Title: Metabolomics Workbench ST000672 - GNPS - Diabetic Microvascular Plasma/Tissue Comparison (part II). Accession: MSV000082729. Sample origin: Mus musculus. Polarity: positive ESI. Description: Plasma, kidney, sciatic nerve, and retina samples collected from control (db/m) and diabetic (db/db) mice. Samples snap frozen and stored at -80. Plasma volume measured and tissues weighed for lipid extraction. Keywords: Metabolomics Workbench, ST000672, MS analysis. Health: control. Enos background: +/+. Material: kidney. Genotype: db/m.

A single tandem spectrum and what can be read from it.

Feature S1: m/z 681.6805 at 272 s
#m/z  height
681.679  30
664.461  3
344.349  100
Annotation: Ranked ion formulas (unconfirmed): C43H89N2O3+ (score 0.62, explains 54%). The first would be C43H88N2O3 as [M+H]+. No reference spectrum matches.
